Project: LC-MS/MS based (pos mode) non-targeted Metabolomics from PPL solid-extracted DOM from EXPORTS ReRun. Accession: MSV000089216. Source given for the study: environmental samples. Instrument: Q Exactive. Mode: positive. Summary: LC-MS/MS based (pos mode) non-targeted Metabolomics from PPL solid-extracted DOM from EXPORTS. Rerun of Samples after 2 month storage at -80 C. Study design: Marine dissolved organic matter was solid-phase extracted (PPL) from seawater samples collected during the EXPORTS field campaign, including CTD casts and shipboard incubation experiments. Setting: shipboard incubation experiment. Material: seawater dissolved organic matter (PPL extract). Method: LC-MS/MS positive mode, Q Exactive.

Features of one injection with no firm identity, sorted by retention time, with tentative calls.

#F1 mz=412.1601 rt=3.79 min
m/z 69.0339 7.0% C4H5O+; 74.0970 100.0%; 75.1002 6.8%; 87.0446 10.0% C4H7O2+; 109.0648 8.2% C7H9O+; 119.0860 7.9% C9H11+; 177.0916 8.3% C11H13O2+; 185.0968 6.8% C13H13O+; 187.0747 8.2%; 201.0913 9.4% C13H13O2+; 223.9295 11.4%; 229.0855 7.2%; 243.1015 11.3% C15H15O3+; 349.1335 9.0%
Annotation: Ion formula probably C19H26NO9+.

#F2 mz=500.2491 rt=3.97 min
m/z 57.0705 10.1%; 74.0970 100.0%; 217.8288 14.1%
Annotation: Tentative formulas, best first: C24H38NO10+, score 0.50. Fragments with one fitting formula: 74.0970 C4H12N+, 57.0705 C4H9+.

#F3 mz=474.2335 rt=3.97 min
m/z 57.0706 10.5% C4H9+; 59.0498 10.3% C3H7O+; 74.0970 100.0% C4H12N+; 103.0395 14.3% C4H7O3+; 117.0550 28.2% C5H9O3+; 221.1816 4.4%; 221.2065 4.8%
Annotation: Ion formula probably C22H36NO10+.

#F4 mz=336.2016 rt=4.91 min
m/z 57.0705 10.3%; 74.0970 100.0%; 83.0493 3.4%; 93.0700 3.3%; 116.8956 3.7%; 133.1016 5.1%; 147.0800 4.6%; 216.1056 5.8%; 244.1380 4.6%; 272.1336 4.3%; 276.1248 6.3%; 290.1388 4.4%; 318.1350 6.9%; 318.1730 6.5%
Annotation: Tentative formulas, best first: C15H30NO7+, score 0.75. Under C15H30NO7+: fragment formulas: 147.0800 C10H11O+, 133.1016 C10H13+, 57.0705 C4H9+.

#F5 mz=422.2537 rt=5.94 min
m/z 57.0706 11.5% C4H9+; 74.0971 100.0% C4H12N+
Annotation: Ion formula probably C23H36NO6+.

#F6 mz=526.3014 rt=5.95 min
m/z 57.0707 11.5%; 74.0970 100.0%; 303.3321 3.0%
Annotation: Tentative formulas, best first: C27H44NO9+, score 0.46. Fragments with one fitting formula: 74.0970 C4H12N+.

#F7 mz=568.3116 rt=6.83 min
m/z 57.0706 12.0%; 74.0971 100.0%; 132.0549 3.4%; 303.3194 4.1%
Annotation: Tentative formulas, best first: C29H46NO10+, score 0.43. Fragments with one fitting formula: 74.0971 C4H12N+.

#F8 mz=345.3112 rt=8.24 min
m/z 52.8995 3.0%; 57.0705 10.4% C4H9+; 74.0970 100.0% C4H12N+; 95.9178 4.0%; 133.0997 3.7%; 221.7840 12.3%; 239.1417 5.8%
Annotation: Ion formula probably C19H41N2O3+.
